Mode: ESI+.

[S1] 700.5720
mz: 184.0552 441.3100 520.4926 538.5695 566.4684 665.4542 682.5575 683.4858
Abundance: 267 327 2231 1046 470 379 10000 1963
Ion formula probably C40H78NO8+. tR 1442 s.

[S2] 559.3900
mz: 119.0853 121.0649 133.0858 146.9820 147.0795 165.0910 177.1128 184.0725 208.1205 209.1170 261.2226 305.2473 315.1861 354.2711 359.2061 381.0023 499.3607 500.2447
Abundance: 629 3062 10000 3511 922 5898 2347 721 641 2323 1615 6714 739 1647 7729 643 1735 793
Low-mass fragments fit 133.0858 C6H13O3+, 121.0649 C8H9O+, 119.0853 C9H11+. tR 987 s.

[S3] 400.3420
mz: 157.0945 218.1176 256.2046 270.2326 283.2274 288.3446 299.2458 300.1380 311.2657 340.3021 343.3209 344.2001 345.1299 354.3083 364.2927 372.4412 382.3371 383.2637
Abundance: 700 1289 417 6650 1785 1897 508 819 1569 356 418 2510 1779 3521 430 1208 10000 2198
Ion formula probably C23H46NO4+. tR 1491 s.

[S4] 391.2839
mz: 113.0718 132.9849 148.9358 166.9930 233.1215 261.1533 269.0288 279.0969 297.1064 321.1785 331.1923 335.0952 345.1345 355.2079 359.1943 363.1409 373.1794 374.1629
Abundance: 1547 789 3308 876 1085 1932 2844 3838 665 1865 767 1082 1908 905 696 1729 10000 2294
Ion formula probably C24H39O4+. Much of the strong signal is not assigned to this ion. tR 589 s.

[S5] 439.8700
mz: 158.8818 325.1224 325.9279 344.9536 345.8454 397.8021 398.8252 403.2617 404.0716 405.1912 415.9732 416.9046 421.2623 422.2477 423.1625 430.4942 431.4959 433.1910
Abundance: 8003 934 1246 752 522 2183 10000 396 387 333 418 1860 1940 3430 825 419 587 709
Likely inorganic or metal-containing ion. This scan alone may not settle the call. tR 332 s.

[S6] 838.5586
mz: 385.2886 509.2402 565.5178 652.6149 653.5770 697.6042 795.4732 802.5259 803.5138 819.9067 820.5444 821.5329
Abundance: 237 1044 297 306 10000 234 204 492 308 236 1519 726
Ion formula probably C46H81NO10P+. tR 1419 s.
Peak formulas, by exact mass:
- 820.5444 = C46H79NO9P+
- 821.5329 = C46H78O10P+

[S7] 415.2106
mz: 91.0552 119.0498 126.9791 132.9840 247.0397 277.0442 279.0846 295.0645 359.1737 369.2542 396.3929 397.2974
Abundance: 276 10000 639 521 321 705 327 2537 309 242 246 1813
Ion formula probably C24H31O6+. tR 1227 s.
Chance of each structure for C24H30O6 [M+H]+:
- 14% Cc1cccc(C(=O)OOC(C)(C)CCC(C)(C)OOC(=O)c2cccc(C)c2)c1
- 86% something else
Peak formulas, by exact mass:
- 119.0498 = C8H7O+

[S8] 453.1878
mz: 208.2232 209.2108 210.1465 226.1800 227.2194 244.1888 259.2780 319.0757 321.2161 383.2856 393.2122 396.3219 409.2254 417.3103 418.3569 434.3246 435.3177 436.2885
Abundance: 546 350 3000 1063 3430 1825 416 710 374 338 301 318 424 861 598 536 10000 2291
The ion is C24H30NaO7+. This ion alone may not settle the call. Much of the strong signal is not assigned to this ion. tR 624 s.

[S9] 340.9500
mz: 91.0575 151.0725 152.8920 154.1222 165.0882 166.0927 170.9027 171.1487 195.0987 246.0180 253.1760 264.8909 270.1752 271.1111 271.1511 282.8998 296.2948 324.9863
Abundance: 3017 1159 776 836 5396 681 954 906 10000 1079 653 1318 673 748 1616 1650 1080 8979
No confident match or formula. tR 370 s.

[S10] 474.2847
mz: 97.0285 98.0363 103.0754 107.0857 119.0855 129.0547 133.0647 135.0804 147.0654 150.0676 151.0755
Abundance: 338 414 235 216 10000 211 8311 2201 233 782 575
Tentative formulas, best first: C27H40NO6+ (score 0.80, explains 90%). Under C27H40NO6+: fragment formulas: 151.0755 C9H11O2+, 135.0804 C9H11O+, 133.0647 C9H9O+, 119.0855 C9H11+. tR 650 s.

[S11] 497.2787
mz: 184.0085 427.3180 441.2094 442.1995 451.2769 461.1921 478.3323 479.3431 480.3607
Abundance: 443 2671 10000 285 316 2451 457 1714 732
The ion is C28H43NaO4P+. This ion alone may not settle the call. Much of the strong signal is not assigned to this ion. tR 998 s.

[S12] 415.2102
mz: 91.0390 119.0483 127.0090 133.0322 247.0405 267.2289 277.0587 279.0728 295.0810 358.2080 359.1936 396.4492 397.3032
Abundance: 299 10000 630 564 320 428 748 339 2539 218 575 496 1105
Ion formula probably C24H31O6+. tR 1481 s.
Chance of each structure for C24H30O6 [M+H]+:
- 14% Cc1cccc(C(=O)OOC(C)(C)CCC(C)(C)OOC(=O)c2cccc(C)c2)c1
- 86% something else
Peak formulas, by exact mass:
- 119.0483 = C8H7O+

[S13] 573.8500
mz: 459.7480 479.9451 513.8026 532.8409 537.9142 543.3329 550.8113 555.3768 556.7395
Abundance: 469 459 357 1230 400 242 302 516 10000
Likely inorganic or metal-containing ion. tR 311 s.

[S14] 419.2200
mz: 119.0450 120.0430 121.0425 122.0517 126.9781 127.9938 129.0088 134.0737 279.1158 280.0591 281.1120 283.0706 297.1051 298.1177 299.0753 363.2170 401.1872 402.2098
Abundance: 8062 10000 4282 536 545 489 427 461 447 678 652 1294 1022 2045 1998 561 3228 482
Not annotated. tR 635 s.

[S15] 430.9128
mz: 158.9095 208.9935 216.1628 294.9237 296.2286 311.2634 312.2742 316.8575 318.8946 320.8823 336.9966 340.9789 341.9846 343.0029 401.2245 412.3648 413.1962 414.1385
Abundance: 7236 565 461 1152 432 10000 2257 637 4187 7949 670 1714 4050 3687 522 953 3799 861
Likely inorganic or metal-containing ion. This scan alone may not settle the call. tR 347 s.

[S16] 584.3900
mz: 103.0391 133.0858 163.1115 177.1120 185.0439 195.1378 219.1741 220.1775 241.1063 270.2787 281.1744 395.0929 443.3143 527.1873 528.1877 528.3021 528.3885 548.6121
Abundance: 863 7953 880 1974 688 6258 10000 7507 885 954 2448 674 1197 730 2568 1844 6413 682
Low-mass fragments fit 133.0858 C6H13O3+, 103.0391 C4H7O3+. Tentative formulas, best first: C30H54N3O8+ (score 0.32, explains 81%). tR 1182 s.

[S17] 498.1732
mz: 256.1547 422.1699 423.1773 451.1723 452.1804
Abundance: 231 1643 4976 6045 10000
Ion formula probably C24H29NNaO9+. This ion alone may not settle the call. tR 621 s.

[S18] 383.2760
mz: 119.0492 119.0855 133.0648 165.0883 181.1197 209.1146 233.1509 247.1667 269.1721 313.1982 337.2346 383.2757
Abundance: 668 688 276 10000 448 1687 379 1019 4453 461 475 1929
Low-mass fragments fit 119.0855 C9H11+. Tentative formulas, best first: C20H40NaO5+ (score 0.09, explains 85%). tR 530 s.

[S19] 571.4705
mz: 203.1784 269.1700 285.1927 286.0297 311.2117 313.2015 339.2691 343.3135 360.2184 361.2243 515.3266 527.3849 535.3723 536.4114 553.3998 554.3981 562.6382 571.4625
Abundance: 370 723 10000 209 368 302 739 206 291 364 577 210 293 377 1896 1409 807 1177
The ion is C37H63O4+. This scan alone may not settle the call. Much of the strong signal is not assigned to this ion. tR 1371 s.

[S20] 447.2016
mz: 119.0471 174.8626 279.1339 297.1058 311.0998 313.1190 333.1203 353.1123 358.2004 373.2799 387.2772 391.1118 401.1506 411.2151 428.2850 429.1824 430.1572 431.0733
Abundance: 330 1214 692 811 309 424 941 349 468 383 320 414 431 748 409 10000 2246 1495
Ion formula probably C24H31O8+. This scan alone may not settle the call. Much of the strong signal is not assigned to this ion. tR 591 s.

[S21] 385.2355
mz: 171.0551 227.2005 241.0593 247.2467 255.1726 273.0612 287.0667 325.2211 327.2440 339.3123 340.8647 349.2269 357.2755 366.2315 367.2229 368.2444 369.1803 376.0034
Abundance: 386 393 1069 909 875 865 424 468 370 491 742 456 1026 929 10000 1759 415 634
Tentative formulas, best first: C17H38O7P+ (score 0.08, explains 29%). tR 62 s.

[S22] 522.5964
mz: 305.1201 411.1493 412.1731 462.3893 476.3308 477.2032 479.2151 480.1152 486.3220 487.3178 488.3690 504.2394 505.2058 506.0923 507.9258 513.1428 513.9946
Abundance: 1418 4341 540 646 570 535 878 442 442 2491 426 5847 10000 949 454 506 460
Ion formula probably C36H76N+. tR 559 s.

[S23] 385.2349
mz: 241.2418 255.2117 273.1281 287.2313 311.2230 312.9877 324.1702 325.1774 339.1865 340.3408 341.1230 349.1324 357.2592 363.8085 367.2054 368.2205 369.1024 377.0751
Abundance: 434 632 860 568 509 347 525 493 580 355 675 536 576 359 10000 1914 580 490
Ion formula probably C22H34NaO4+. This ion alone may not settle the call. Much of the strong signal is not assigned to this ion. tR 146 s.

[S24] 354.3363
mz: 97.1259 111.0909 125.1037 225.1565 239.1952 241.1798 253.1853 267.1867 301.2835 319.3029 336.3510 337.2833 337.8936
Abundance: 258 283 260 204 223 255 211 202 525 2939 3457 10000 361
Ion formula probably C22H44NO2+. This scan alone may not settle the call. Much of the strong signal is not assigned to this ion. tR 1259 s.

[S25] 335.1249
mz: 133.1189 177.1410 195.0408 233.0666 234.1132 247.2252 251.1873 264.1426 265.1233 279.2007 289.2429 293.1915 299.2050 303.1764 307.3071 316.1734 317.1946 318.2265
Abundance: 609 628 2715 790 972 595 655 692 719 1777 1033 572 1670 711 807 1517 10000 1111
The ion is C19H20NaO4+. This ion alone may not settle the call. Much of the strong signal is not assigned to this ion. tR 812 s.

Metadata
Species: Homo sapiens
MS platform: LTQ Orbitrap Velos
Preparation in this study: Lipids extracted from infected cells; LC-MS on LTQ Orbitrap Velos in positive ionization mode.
This injection: method: lipidomics, positive ionization, LTQ Orbitrap Velos; material: cells; strain: 2B4; time: 48 h post-infection; dose: MOI 5; treatment: icSARS-CoV delta ORF6 mutant infection
Study: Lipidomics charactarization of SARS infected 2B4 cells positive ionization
Tags: proteomics
